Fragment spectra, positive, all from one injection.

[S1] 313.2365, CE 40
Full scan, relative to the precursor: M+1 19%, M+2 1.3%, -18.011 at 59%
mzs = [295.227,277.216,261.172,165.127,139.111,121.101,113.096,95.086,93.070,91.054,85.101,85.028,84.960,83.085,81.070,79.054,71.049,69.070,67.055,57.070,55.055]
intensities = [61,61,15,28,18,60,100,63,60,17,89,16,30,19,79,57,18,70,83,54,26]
Composition C18H33O4+; not identified further. This scan alone may not settle the call. Confidence 0.98. tR 11.1 min.
Structure candidates for C18H32O4 [M+H]+, most likely first: CCCCCC(=O)CCCC(=O)CCCCCCCC(=O)O (in silico), p=0.07; not listed, p=0.93
Peak formulas, by exact mass: 295.227 C18H31O3+; 277.216 C18H29O2+; 165.127 C11H17O+; 121.101 C9H13+; 113.096 C7H13O+; 95.086 C7H11+; 93.070 C7H9+; 91.054 C7H7+; 85.101 C6H13+; 85.028 C4H5O2+; 83.085 C6H11+; 81.070 C6H9+; 79.054 C6H7+; 71.049 C4H7O+; 69.070 C5H9+; 67.055 C5H7+; 57.070 C4H9+; 55.055 C4H7+

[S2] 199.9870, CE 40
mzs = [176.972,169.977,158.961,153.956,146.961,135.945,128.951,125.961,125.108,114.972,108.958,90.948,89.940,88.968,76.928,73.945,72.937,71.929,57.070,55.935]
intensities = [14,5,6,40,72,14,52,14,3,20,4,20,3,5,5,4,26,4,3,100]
Reads as inorganic or metal-containing ion. Confidence 0.80. tR 11.3 min.

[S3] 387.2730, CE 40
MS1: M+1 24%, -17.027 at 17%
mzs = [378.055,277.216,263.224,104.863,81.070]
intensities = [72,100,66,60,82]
Best ion formula, uncertain: C21H39O6+. tR 11.1 min.

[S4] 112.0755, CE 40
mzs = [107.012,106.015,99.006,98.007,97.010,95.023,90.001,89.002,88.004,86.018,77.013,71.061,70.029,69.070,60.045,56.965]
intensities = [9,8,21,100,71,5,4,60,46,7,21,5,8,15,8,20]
Composition C6H10NO+; not identified further. This ion alone may not settle the call. Much of the strong signal is not assigned to this ion. The spectrum may be mixed. tR 10.9 min.

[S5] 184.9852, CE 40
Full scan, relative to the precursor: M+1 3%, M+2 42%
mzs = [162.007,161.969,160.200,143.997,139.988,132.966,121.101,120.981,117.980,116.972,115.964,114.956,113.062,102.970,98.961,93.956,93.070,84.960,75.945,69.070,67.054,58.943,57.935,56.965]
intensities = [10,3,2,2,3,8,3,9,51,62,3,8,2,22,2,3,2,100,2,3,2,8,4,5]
Reads as inorganic or metal-containing ion. Confidence 0.80. tR 11.0 min.

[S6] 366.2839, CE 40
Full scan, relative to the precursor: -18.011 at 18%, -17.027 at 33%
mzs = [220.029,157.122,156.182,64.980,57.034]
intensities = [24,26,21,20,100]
C18H40NO6+; most likely C18H36O6 as [M+NH4]+. No structure assigned. This scan alone may not settle the call. Confidence 0.92. tR 11.0 min.
Structure candidates for C18H36O6 [M+NH4]+, most likely first: C=CCOCC(C)OCC(C)OCC(C)OCC(C)OCC(C)O, p=0.33; C=CCOC(C)COC(C)COC(C)COC(C)COC(C)CO, p=0.11; CC1COC(C)COC(C)COC(C)COC(C)COC(C)CO1, p=0.06; not listed, p=0.50
Peak formulas, by exact mass: 157.122 C9H17O2+; 57.034 C3H5O+

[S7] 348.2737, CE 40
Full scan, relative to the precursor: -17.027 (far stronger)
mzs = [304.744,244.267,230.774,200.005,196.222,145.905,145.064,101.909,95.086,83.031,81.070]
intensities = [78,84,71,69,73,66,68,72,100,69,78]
Best ion formula, uncertain: C18H38NO5+. Much of the strong signal is not assigned to this ion. tR 11.1 min.

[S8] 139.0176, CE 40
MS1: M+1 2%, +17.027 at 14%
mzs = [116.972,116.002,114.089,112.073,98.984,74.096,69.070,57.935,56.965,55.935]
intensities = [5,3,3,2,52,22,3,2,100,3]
Reads as inorganic or metal-containing ion. Confidence 0.80. tR 11.3 min.

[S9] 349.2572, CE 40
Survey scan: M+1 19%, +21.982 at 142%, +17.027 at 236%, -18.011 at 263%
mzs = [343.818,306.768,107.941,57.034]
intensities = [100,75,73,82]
Best ion formula, uncertain: C18H37O6+. Much of the strong signal is not assigned to this ion. tR 11.0 min.

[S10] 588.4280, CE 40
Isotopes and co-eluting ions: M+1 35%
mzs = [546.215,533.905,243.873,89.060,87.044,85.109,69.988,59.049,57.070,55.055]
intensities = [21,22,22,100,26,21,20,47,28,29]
Candidate ion formulas, none certain: C32H62NO6S+ (score 0.76, explains 67%). Under C32H62NO6S+: fragments: 87.044 C4H7O2+, 59.049 C3H7O+, 57.070 C4H9+, 55.055 C4H7+. tR 11.0 min.

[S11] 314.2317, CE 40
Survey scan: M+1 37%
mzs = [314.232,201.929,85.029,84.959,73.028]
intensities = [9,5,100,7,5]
Best ion formula, uncertain: C17H32NO4+. Class: Fatty Acyls. Confidence 0.81. tR 10.9 min.
Peak formulas, by exact mass: 314.232 C17H32NO4+ (precursor); 85.029 C4H5O2+; 73.028 C3H5O2+

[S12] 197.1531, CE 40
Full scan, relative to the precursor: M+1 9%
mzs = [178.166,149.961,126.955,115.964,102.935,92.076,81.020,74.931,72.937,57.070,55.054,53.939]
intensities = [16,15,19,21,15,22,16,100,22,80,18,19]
Best ion formula, uncertain: C12H21O2+. Much of the strong signal is not assigned to this ion. tR 11.3 min.

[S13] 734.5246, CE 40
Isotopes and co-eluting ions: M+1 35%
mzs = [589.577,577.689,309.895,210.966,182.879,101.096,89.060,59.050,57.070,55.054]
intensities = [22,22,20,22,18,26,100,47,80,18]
Best ion formula, uncertain: C35H76NO14+. This spectrum alone may not be enough to confirm it. Confidence 0.74. tR 11.3 min.
Peak formulas, by exact mass: 101.096 C6H13O+; 89.060 C4H9O2+; 59.050 C3H7O+; 57.070 C4H9+; 55.054 C4H7+

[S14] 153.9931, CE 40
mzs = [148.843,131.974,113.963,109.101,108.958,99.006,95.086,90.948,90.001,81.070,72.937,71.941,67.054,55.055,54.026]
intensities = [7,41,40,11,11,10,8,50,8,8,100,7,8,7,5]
Reads as inorganic or metal-containing ion. Confidence 0.80. tR 11.1 min.

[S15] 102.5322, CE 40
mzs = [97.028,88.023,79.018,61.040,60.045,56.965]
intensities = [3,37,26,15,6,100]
Unassigned. The spectrum may be mixed. tR 10.9 min.

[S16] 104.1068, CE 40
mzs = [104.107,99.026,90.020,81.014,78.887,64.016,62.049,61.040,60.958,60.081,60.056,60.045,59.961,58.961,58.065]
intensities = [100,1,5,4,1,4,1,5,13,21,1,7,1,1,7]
Best ion formula, uncertain: C5H14NO+. Class: Organonitrogen compounds. Possibly formed in the source. Confidence 0.76. The spectrum may be mixed. tR 11.0 min.
Peak formulas, by exact mass: 104.107 C5H14NO+ (precursor); 60.081 C3H10N+; 60.045 C2H6NO+; 58.065 C3H8N+

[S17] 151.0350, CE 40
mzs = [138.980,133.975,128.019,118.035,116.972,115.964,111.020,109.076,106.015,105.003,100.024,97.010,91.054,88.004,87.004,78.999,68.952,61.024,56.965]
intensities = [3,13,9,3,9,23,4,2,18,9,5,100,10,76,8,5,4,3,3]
Neutral losses: CH3NO to 106.015. tR 11.3 min.

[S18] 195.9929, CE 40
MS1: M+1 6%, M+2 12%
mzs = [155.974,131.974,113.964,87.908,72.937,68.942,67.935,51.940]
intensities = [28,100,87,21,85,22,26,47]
Reads as inorganic or metal-containing ion. Confidence 0.80. tR 10.8 min.

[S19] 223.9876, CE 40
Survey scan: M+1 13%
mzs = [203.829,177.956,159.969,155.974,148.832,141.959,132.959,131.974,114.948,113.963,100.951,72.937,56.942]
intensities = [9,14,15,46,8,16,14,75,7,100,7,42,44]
Reads as inorganic or metal-containing ion. Confidence 0.80. tR 10.8 min.

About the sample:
Source: Canis lupus familiaris
Instrument: Thermo Q Exactive Orbitrap
Material: serum
Run details: chromatography: Reversed phase; ACE Excel 2 C18-PFP (100 x 2.1mm, 2um)
Dataset: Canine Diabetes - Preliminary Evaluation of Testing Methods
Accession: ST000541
